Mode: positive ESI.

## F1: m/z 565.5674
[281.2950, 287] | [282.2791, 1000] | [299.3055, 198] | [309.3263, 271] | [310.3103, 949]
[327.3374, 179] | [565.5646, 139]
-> [M+H]+ of C36H72N2O2; probably N-[2-(hexadecanoylamino)ethyl]octadecanamide, CCCCCCCCCCCCCCCCCC(=O)NCCNC(=O)CCCCCCCCCCCCCCC or a near isomer. Class: Fatty Acyls. RT 12.3 min.
Chance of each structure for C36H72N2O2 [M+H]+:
N-[2-(hexadecanoylamino)ethyl]octadecanamide, CCCCCCCCCCCCCCCCCC(=O)NCCNC(=O)CCCCCCCCCCCCCCC (0.73)
something else (0.27)
Peak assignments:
281.2950: C18H37N2+
282.2791: C18H36NO+
299.3055: C18H39N2O+
309.3263: C20H41N2+
310.3103: C20H40NO+
327.3374: C20H43N2O+
565.5646: precursor

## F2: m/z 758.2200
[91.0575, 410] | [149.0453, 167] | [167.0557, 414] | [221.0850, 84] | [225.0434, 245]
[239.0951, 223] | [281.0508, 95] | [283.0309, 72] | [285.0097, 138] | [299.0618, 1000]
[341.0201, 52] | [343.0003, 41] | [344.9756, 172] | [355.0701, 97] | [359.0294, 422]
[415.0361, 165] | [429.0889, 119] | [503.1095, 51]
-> Reads as siloxane background ion. RT 12.7 min.

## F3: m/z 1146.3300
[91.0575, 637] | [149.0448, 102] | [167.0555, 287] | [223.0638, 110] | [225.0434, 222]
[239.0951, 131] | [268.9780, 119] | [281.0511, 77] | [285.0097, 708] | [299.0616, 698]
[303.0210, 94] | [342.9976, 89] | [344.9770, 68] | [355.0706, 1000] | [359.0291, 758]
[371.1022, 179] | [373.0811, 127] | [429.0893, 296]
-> Reads as siloxane background ion. RT 12.4 min.

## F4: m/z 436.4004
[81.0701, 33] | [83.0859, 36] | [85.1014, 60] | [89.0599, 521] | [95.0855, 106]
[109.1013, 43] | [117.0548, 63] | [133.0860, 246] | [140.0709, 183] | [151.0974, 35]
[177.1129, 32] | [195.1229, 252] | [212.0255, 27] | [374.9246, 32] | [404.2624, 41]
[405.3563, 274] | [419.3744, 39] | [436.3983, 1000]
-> Tentatively 2-[2-[2-(2-hexadecoxyethoxy)ethoxy]ethoxy]ethanol, CCCCCCCCCCCCCCCCOCCOCCOCCOCCO or a related isomer (C24H50O5, [M+NH4]+). RT 11.6 min.
Chance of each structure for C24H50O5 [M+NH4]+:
2-[2-[2-(2-hexadecoxyethoxy)ethoxy]ethoxy]ethanol, CCCCCCCCCCCCCCCCOCCOCCOCCOCCO (0.41)
something else (0.59)
Peak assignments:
81.0701: C6H9+
83.0859: C6H11+
85.1014: C6H13+
95.0855: C7H11+
109.1013: C8H13+
117.0548: C5H9O3+
151.0974: C6H15O4+
195.1229: C8H19O5+
419.3744: C24H51O5+
436.3983: precursor

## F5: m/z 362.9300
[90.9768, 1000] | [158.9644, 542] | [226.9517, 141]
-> Probably not a sample metabolite as such: salt cluster ion, C2H9O10SNa6+. RT 12.8 min.

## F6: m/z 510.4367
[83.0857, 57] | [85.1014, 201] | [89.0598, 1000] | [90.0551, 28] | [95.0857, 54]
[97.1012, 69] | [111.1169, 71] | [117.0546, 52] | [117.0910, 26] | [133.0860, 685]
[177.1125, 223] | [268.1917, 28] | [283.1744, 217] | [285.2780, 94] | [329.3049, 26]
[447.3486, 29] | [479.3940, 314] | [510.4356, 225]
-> Tentatively CCCCCCCCCCCCCCCOCCOCCOCCOCCOCCOCCO or a related isomer (C27H56O7, [M+NH4]+). RT 11.3 min.
Chance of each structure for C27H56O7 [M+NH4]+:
CCCCCCCCCCCCCCCOCCOCCOCCOCCOCCOCCO (0.57)
something else (0.43)
Peak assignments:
83.0857: C6H11+
85.1014: C6H13+
95.0857: C7H11+
97.1012: C7H13+
111.1169: C8H15+
117.0546: C5H9O3+
283.1744: C12H27O7+
479.3940: C26H55O7+
510.4356: precursor

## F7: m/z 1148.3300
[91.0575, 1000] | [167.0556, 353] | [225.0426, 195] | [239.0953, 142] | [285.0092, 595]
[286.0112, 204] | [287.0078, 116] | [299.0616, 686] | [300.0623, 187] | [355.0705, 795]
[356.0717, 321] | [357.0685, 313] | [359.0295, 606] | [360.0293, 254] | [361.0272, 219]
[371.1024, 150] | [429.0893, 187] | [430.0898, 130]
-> Reads as siloxane background ion. RT 12.1 min.

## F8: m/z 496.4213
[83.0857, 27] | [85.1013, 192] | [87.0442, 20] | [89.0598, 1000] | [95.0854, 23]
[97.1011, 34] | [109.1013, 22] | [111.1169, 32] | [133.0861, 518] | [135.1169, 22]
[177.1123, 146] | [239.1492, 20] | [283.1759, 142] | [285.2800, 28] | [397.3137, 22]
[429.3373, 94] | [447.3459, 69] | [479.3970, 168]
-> Tentatively 3,6,9,12,15,18-Hexaoxadotriacontan-1-ol, CCCCCCCCCCCCCCOCCOCCOCCOCCOCCOCCO or a related isomer (C26H54O7, [M+NH4]+). Class: Organooxygen compounds. RT 11.4 min.
Chance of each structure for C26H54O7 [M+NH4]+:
3,6,9,12,15,18-Hexaoxadotriacontan-1-ol, CCCCCCCCCCCCCCOCCOCCOCCOCCOCCOCCO (0.59)
something else (0.41)
Peak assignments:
85.1013: C6H13+
283.1759: C12H27O7+

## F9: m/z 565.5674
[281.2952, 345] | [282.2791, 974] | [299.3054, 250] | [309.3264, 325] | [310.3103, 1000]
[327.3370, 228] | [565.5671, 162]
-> [M+H]+ of C36H72N2O2; probably N-[2-(hexadecanoylamino)ethyl]octadecanamide, CCCCCCCCCCCCCCCCCC(=O)NCCNC(=O)CCCCCCCCCCCCCCC or a near isomer. RT 12.1 min.
Chance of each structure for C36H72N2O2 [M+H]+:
N-[2-(hexadecanoylamino)ethyl]octadecanamide, CCCCCCCCCCCCCCCCCC(=O)NCCNC(=O)CCCCCCCCCCCCCCC (0.73)
something else (0.27)
Peak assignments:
281.2952: C18H37N2+
282.2791: C18H36NO+
299.3054: C18H39N2O+
309.3264: C20H41N2+
310.3103: C20H40NO+
327.3370: C20H43N2O+
565.5671: precursor

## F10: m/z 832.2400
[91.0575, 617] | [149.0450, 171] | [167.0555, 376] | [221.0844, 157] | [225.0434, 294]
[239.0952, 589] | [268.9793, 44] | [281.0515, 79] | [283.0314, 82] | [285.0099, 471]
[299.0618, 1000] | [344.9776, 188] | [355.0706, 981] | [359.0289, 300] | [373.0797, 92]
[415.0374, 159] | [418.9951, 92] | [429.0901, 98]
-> Reads as siloxane background ion. RT 12.7 min.

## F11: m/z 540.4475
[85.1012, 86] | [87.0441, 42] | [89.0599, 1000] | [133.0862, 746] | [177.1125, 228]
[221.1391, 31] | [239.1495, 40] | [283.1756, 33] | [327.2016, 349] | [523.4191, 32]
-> Tentatively CCCCCCCCCCCCCCOCCOCCOCCOCCOCCOCCOCCO or a related isomer (C28H58O8, [M+NH4]+). RT 11.2 min.
Chance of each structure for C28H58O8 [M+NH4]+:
CCCCCCCCCCCCCCOCCOCCOCCOCCOCCOCCOCCO (0.60)
something else (0.40)
Peak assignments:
85.1012: C6H13+
87.0441: C4H7O2+
327.2016: C14H31O8+

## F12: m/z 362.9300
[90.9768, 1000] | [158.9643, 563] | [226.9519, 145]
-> Probably not a sample metabolite as such: salt cluster ion, C2H9O10SNa6+. RT 12.7 min.

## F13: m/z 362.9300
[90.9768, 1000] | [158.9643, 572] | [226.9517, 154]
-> Probably not a sample metabolite as such: salt cluster ion, C2H9O10SNa6+. RT 12.6 min.

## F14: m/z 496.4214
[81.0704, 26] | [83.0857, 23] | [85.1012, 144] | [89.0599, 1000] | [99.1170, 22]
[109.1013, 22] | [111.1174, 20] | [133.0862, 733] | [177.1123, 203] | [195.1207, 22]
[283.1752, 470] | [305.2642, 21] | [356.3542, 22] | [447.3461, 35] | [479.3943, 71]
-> Ion C26H58NO7+, likely [M+NH4]+ of C26H54O7; structure open. Class: Organooxygen compounds. RT 11.2 min.
Chance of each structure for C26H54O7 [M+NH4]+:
3,6,9,12,15,18-Hexaoxadotriacontan-1-ol, CCCCCCCCCCCCCCOCCOCCOCCOCCOCCOCCO (0.30)
CCCCCCCCCCCCC(C)OCCOCCOCCOCCOCCOCCO (in silico) (0.07)
something else (0.63)
Peak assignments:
85.1012: C6H13+
283.1752: C12H27O7+
479.3943: C26H55O7+

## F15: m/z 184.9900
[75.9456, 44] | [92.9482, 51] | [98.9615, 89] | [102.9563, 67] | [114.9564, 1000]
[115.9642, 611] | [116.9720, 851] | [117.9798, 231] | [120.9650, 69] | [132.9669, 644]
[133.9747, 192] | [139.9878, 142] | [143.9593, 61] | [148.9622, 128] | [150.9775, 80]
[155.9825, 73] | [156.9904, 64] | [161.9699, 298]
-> Reads as inorganic or metal-containing ion. RT 11.9 min.

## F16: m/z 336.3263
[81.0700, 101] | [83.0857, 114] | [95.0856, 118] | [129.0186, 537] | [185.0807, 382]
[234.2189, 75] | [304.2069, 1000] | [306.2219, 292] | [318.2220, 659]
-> Ion formula C22H42NO+; adduct and structure open. A better scan would help confirm this. RT 11.9 min.

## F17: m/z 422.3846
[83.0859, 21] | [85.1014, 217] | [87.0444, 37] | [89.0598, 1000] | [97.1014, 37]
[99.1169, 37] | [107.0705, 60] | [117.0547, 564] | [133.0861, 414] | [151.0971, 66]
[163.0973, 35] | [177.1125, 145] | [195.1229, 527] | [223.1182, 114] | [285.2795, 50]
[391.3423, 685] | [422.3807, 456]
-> Tentative composition C23H52NO5+. RT 11.3 min.
Chance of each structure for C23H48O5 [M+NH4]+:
2-[2-[2-(2-pentadecoxyethoxy)ethoxy]ethoxy]ethanol, CCCCCCCCCCCCCCCOCCOCCOCCOCCO (0.37)
something else (0.63)
Peak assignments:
85.1014: C6H13+
107.0705: C4H11O3+
117.0547: C5H9O3+
151.0971: C6H15O4+
195.1229: C8H19O5+
391.3423: C22H47O5+
422.3807: precursor

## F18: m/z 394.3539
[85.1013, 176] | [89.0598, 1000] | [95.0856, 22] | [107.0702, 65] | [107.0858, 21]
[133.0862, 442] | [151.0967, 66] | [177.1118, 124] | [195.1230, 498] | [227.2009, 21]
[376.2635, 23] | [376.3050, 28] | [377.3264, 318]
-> Precursor loses NH3 to 377.3264. Low-mass fragments fit 151.0967 C6H15O4+, 133.0862 C6H13O3+, 107.0702 C4H11O3+, 89.0598 C4H9O2+, 85.1013 C6H13+. Possible markers: 133.0862 (polyethylene glycol unit), 89.0598 (polyethylene glycol unit). No confident formula. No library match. RT 11.2 min.

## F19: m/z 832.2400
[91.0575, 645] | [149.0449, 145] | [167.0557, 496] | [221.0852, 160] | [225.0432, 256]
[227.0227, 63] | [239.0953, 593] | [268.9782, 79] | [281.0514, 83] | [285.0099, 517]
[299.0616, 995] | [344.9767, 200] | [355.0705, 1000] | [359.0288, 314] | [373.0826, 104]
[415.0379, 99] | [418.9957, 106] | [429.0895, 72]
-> Reads as siloxane background ion. RT 12.9 min.

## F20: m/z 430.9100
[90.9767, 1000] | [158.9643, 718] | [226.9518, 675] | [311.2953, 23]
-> Reads as inorganic or metal-containing ion. RT 12.8 min.

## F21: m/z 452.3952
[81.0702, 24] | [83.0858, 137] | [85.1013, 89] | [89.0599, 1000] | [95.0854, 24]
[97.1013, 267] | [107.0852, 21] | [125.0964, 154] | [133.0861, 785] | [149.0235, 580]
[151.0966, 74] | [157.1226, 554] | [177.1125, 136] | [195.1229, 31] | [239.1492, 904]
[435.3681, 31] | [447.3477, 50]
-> Tentatively CCCCCCCCCCCCCCOCCOCCOCCOCCOCCO or a related isomer (C24H50O6, [M+NH4]+). RT 11.2 min.
Chance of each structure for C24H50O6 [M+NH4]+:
CCCCCCCCCCCCCCOCCOCCOCCOCCOCCO (0.32)
something else (0.68)
Peak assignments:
83.0858: C6H11+
85.1013: C6H13+
97.1013: C7H13+
125.0964: C8H13O+
151.0966: C6H15O4+
157.1226: C9H17O2+
239.1492: C10H23O6+

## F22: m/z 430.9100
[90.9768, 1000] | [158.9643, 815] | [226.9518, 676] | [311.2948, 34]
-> Reads as inorganic or metal-containing ion. RT 12.7 min.

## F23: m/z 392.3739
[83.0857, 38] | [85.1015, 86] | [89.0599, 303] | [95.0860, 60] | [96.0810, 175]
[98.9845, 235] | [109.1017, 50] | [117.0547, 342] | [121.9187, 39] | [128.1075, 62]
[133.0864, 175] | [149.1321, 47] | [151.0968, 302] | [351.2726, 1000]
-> Tentative composition C22H50NO4+. RT 11.6 min.
Peak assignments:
85.1015: C6H13+
95.0860: C7H11+
109.1017: C8H13+
117.0547: C5H9O3+
149.1321: C11H17+
151.0968: C6H15O4+

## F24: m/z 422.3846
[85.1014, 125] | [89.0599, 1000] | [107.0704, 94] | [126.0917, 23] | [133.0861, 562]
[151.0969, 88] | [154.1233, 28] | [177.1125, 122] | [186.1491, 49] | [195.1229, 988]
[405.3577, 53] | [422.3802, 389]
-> Tentatively 2-[2-[2-(2-pentadecoxyethoxy)ethoxy]ethoxy]ethanol, CCCCCCCCCCCCCCCOCCOCCOCCOCCO or a related isomer (C23H48O5, [M+NH4]+). RT 11.5 min.
Chance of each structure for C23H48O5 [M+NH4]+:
2-[2-[2-(2-pentadecoxyethoxy)ethoxy]ethoxy]ethanol, CCCCCCCCCCCCCCCOCCOCCOCCOCCO (0.51)
something else (0.49)
Peak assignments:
85.1014: C6H13+
107.0704: C4H11O3+
151.0969: C6H15O4+
186.1491: C10H20NO2+
195.1229: C8H19O5+
405.3577: C23H49O5+
422.3802: precursor

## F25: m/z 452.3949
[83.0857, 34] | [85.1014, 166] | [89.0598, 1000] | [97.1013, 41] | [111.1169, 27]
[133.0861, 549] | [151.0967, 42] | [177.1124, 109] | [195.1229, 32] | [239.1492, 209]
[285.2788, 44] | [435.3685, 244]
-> Tentatively CCCCCCCCCCCCCCOCCOCCOCCOCCOCCO or a related isomer (C24H50O6, [M+NH4]+). RT 11.3 min.
Chance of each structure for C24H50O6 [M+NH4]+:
CCCCCCCCCCCCCCOCCOCCOCCOCCOCCO (0.54)
something else (0.46)
Peak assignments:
85.1014: C6H13+
97.1013: C7H13+
151.0967: C6H15O4+
239.1492: C10H23O6+
435.3685: C24H51O6+

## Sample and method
Source given for the study: environmental samples
Mass spectrometer: Q Exactive
Study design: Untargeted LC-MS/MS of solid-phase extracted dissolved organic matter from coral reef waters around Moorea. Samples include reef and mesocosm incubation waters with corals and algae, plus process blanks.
Setting: coral reef, Moorea
Material: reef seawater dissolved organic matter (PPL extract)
Extract: solid-phase extraction (PPL)
Dataset: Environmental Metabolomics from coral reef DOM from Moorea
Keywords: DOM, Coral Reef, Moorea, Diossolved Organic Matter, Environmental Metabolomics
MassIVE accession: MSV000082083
